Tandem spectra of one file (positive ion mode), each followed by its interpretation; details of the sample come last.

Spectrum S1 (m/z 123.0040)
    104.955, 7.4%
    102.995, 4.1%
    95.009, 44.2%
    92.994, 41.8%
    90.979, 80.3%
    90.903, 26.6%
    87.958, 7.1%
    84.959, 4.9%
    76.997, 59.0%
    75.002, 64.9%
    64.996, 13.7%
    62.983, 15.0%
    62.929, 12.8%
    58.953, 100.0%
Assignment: Likely inorganic or metal-containing ion. A better scan would help confirm this. Estimated probability 0.75. Observed at 3.5 min.

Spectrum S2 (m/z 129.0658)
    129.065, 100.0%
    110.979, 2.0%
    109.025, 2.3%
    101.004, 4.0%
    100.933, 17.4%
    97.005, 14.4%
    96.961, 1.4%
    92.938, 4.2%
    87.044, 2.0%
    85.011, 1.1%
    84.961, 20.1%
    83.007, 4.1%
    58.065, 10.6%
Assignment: Ion formula probably C5H9N2O2+. Observed at 3.5 min.

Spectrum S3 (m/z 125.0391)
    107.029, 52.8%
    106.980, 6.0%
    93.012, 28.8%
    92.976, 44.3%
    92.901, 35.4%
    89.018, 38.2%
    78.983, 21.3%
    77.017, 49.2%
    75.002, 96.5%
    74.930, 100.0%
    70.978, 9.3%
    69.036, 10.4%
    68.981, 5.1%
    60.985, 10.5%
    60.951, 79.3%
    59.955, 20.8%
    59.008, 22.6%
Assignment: Probably not a sample metabolite as such: aluminium adduct ion, AlC2H10O4+. A better scan would help confirm this. Estimated probability 0.72. Observed at 3.5 min.

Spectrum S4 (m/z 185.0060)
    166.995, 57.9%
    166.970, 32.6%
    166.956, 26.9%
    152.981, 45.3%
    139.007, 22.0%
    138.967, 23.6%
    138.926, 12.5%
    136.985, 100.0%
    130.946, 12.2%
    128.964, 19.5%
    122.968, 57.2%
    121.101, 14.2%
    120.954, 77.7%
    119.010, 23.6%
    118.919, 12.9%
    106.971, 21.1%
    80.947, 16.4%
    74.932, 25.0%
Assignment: Losses from the precursor: H2O to 166.995. Observed at 3.5 min.

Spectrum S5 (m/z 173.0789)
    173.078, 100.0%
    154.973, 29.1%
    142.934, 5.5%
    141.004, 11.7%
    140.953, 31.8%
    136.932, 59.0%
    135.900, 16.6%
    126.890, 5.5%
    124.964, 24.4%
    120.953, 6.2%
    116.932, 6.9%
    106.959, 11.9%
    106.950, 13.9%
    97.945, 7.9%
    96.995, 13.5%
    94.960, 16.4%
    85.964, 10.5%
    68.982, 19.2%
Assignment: Likely inorganic or metal-containing ion. A better scan would help confirm this. Estimated probability 0.78. Observed at 3.6 min.

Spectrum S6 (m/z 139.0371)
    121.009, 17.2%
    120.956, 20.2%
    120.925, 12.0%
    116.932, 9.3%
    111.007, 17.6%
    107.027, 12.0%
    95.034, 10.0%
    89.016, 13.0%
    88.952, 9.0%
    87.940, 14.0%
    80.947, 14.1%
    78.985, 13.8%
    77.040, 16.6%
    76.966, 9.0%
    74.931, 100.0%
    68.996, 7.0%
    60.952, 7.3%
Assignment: Losses from the precursor: C2H4 to 111.007. Observed at 3.6 min.

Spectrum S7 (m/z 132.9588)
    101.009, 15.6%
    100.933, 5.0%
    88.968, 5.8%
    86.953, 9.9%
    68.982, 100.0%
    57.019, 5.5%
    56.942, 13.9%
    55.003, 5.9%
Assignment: Likely inorganic or metal-containing ion. Estimated probability 0.80. Observed at 3.6 min.

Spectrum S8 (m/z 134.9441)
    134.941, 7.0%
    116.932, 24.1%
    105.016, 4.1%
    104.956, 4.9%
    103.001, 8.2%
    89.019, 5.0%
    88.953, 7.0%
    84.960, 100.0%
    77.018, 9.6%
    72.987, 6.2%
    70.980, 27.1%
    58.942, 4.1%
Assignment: Likely inorganic or metal-containing ion. Estimated probability 0.80. Observed at 3.7 min.

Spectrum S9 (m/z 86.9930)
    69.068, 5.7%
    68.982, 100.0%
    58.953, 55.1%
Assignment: Likely inorganic or metal-containing ion. Estimated probability 0.80. Observed at 3.7 min.

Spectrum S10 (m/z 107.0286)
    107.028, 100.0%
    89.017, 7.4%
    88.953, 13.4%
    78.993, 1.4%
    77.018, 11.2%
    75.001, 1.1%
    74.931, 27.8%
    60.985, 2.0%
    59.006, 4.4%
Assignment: Losses from the precursor: H2O to 89.017, CH2O to 77.018. Observed at 3.7 min.

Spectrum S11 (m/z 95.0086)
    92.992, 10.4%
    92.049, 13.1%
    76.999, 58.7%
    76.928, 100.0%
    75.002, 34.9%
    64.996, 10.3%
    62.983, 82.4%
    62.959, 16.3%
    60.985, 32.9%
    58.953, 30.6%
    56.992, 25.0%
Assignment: Losses from the precursor: HF to 75.002, CH4O to 62.983. Observed at 3.8 min.

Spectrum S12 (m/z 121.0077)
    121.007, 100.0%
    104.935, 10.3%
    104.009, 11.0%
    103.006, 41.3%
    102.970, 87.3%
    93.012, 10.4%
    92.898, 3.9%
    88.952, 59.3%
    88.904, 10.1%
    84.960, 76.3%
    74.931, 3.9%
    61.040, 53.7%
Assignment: Likely inorganic or metal-containing ion. Estimated probability 0.80. Observed at 3.8 min.

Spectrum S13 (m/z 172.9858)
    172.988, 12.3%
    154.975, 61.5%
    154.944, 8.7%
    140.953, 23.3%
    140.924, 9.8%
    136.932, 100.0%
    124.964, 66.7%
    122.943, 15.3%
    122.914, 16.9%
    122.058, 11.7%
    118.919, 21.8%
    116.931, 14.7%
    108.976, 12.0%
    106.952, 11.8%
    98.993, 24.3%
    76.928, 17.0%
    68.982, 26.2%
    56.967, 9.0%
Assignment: Likely inorganic or metal-containing ion. A better scan would help confirm this. Estimated probability 0.78. Observed at 3.8 min.

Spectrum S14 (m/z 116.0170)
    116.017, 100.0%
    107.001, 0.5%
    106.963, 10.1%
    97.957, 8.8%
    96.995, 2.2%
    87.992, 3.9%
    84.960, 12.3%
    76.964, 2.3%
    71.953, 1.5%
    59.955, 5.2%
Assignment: Ion formula probably C4H6NOS+. Observed at 3.9 min.

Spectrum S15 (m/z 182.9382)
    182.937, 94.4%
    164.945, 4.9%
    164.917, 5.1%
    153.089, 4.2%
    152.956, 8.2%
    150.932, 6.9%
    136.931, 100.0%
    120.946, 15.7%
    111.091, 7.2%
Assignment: Likely inorganic or metal-containing ion. Estimated probability 0.80. Observed at 3.9 min.

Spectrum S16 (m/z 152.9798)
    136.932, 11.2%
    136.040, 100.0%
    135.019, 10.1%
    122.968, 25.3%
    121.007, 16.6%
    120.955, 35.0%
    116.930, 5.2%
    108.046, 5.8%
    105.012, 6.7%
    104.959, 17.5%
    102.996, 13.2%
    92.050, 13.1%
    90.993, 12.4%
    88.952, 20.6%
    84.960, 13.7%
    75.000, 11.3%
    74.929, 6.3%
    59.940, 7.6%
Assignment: Likely inorganic or metal-containing ion. Estimated probability 0.80. Observed at 3.9 min.

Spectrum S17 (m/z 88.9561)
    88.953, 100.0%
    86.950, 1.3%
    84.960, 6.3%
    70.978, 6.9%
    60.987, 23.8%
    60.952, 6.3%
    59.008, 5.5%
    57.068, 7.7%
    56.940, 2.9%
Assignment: Likely inorganic or metal-containing ion. Estimated probability 0.80. Observed at 4.0 min.

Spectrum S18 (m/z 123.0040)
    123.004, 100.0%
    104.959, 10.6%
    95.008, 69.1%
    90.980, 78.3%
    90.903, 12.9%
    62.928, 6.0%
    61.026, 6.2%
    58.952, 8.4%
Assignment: Likely inorganic or metal-containing ion. Estimated probability 0.80. Observed at 4.0 min.

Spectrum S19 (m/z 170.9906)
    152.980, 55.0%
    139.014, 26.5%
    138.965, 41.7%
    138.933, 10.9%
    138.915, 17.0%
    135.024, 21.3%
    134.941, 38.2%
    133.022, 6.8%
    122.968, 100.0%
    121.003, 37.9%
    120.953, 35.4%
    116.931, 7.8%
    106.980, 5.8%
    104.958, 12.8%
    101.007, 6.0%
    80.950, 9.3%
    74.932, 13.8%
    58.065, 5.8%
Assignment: Likely inorganic or metal-containing ion. Estimated probability 0.80. Observed at 4.0 min.

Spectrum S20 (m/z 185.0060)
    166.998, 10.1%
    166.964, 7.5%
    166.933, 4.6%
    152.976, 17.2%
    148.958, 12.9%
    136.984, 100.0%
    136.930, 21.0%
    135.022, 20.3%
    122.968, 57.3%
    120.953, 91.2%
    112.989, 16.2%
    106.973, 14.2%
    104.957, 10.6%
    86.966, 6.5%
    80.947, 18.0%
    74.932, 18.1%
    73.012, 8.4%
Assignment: Likely inorganic or metal-containing ion. Estimated probability 0.80. Observed at 4.0 min.

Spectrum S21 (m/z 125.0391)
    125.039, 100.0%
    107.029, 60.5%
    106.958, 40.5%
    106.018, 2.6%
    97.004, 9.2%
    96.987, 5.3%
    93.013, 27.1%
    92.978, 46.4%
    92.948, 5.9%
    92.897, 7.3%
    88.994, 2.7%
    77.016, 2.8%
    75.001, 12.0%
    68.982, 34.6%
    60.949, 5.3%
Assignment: Probably not a sample metabolite as such: aluminium adduct ion, AlC2H10O4+. Estimated probability 0.79. Observed at 4.0 min.

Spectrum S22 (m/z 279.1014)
    279.100, 7.0% = C10H19N2O5S+ (precursor)
    246.916, 8.6%
    231.103, 11.9%
    229.883, 19.9%
    216.068, 53.5% = C9H14NO3S+ loss of CH5NO2
    214.067, 18.6%
    196.895, 20.4%
    182.887, 9.8%
    178.912, 10.1%
    155.896, 18.0%
    150.057, 100.0%
    142.048, 12.5%
    136.929, 9.4%
    133.031, 70.5% = C5H9O2S+ loss of C5H10N2O3
    130.991, 11.9% = C3H3N2O2S+ loss of C7H16O3
    104.053, 69.1% = C4H10NS+ loss of C6H9NO5
    61.009, 19.1%
    56.049, 32.5% = C3H6N+
Assignment: Composition C10H19N2O5S+; not identified further. Likely class: Carboxylic acids and derivatives. Estimated probability 0.99. Observed at 4.1 min.

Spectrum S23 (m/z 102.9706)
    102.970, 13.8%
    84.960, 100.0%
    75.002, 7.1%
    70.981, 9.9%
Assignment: Likely inorganic or metal-containing ion. Estimated probability 0.80. Observed at 4.1 min.

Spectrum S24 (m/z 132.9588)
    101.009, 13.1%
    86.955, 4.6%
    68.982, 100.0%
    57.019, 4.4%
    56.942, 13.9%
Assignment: Likely inorganic or metal-containing ion. Estimated probability 0.80. Observed at 4.2 min.

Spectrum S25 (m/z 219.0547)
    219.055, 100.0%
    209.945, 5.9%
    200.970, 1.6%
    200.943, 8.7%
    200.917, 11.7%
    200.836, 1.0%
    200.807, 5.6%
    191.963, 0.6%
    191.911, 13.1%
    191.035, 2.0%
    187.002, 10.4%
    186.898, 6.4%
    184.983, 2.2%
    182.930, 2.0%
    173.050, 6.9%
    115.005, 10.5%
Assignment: Probably not a sample metabolite as such: calcium adduct ion, CaC7H15O5+. A better scan would help confirm this. Estimated probability 0.83. Observed at 4.2 min.

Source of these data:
Species: Mus musculus
MS platform: 6545 Q-TOF LC/MS
Study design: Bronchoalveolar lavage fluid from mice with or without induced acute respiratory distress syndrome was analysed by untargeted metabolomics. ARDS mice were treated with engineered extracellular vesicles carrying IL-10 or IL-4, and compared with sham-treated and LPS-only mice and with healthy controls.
Material: bronchoalveolar lavage fluid
Latitude and longitude as deposited: 40.00 N, 83.02 W
Extract: chloroform-methanol-water (1:3:1)
Health: ARDS (acute respiratory distress syndrome)
Treatment: IL-4 engineered extracellular vesicles
Study: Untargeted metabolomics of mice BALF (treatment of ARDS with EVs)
Keywords: BALF, Mouse, ARDS, Lung inflammation, Extracellular vesicles
